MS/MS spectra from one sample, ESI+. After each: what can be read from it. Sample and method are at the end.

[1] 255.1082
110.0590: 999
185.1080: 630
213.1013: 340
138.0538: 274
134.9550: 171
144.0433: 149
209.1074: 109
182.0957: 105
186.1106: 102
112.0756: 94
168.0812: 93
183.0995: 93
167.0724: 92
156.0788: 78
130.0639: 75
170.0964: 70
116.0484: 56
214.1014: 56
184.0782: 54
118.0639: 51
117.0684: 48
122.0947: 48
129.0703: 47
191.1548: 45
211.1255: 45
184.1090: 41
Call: Tentative composition C15H15N2O2+. A better scan would help confirm this. (p = 0.68). Elutes at 365 s.
Chance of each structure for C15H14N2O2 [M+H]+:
0.16 3-[2-(1H-indol-3-yl)-2-oxoethylidene]piperidin-2-one, O=C1NCCCC1=CC(=O)c1c[nH]c2ccccc12
0.84 none of these
Peak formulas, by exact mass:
213.1013 = C13H13N2O+ (C2H2O lost)
209.1074 = C14H13N2+ (CH2O2 lost)
185.1080 = C12H13N2+ (C3H2O2 lost)
184.1090 = C13H14N+ (C2HNO2 lost)
182.0957 = C13H12N+ (C2H3NO2 lost)
170.0964 = C12H12N+ (C3H3NO2 lost)
168.0812 = C12H10N+ (C3H5NO2 lost)
156.0788 = C11H10N+ (C4H5NO2 lost)
144.0433 = C9H6NO+
138.0538 = C7H8NO2+
130.0639 = C9H8N+
129.0703 = C10H9+
118.0639 = C8H8N+
117.0684 = C9H9+
116.0484 = C8H6N+
112.0756 = C6H10NO+
110.0590 = C6H8NO+

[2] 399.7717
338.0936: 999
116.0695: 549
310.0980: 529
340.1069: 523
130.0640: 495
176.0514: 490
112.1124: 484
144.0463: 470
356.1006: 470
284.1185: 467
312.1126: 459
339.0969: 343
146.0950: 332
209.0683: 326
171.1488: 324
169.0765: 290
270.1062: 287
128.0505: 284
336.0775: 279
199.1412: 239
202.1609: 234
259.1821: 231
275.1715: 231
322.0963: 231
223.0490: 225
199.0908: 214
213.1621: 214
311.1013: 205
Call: Small ions: 116.0695 C5H10NO2+, 112.1124 C7H14N+. Formula: undetermined. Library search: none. Elutes at 373 s.

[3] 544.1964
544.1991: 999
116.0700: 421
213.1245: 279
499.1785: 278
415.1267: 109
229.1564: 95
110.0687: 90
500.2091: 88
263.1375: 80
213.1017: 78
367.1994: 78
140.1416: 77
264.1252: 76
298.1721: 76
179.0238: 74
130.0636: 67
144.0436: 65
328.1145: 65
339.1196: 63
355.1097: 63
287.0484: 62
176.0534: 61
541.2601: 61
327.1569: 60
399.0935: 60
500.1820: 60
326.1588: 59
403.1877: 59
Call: Mass differences fit CO2 to 500.2091, CH3NO to 499.1785. Small ions: 140.1416 C9H18N+, 116.0700 C5H10NO2+. Formula: undetermined. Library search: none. Elutes at 378 s.

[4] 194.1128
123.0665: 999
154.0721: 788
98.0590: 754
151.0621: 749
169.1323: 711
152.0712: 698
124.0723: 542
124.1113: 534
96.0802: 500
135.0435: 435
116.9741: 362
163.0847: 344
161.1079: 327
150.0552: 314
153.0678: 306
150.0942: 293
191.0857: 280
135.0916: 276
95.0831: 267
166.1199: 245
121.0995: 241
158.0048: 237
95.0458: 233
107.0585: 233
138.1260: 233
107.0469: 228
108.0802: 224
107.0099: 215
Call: Formula: undetermined. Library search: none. Elutes at 395 s.

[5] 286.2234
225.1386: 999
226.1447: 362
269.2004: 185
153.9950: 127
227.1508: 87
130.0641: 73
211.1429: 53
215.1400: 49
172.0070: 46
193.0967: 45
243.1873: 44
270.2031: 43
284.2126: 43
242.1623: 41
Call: Tentative formulas, best first: C18H28N3+ 0.45. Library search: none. Elutes at 409 s.

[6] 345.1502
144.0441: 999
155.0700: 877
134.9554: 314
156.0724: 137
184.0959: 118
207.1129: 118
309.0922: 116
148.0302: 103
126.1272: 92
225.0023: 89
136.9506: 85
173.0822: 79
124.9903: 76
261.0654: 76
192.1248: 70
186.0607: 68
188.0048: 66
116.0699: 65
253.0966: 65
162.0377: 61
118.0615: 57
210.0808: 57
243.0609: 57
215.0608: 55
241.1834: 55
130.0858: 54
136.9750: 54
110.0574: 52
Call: Tentative composition C16H25O8+. A better scan would help confirm this. Much of the strong signal is not assigned to this ion. Elutes at 452 s.

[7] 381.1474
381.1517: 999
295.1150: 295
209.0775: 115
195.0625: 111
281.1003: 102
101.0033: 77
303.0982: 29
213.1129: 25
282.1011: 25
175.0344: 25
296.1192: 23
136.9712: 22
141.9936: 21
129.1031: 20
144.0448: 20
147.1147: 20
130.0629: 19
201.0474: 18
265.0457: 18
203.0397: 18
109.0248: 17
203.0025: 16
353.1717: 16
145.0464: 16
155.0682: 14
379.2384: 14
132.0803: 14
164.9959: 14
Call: Ion C17H26NaO8+, likely [M+Na]+ of C17H26O8; structure open. A better scan would help confirm this. (p = 0.92). Elutes at 492 s.
Chance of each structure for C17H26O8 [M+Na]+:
0.14 CC1CCC(=O)OC(C)CC(=O)OC(C)CC(=O)OC(C)CC(=O)O1 (in silico)
0.04 CCC1CC(=O)OC(C)CC(=O)OC(C)CC(=O)OC(C)CC(=O)O1 (in silico)
0.82 none of these
Peak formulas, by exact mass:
381.1517 = precursor
213.1129 = C11H17O4+
175.0344 = C8H8NaO3+
145.0464 = C4H10NaO4+
136.9712 = C2HO7+
109.0248 = C4H6NaO2+

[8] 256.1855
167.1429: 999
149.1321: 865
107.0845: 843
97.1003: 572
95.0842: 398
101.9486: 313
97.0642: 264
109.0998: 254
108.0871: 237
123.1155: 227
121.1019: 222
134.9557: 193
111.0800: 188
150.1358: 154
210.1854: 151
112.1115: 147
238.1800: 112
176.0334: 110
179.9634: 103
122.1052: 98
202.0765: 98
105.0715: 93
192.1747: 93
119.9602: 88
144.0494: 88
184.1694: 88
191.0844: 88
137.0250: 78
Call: Small ions: 149.1321 C11H17+, 121.1019 C9H13+, 112.1115 C7H14N+, 97.1003 C7H13+. Formula: undetermined. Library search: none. Elutes at 523 s.

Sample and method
Source: Photorhabdus or Xenorhabdus
Instrument: impact
Preparation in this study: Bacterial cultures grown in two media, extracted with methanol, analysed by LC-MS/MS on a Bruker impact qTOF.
Material: bacterial culture extract
Method: Bruker impact qTOF LC-MS/MS
Extract: methanol
Title: PhotoXeno Thai screen
Keywords: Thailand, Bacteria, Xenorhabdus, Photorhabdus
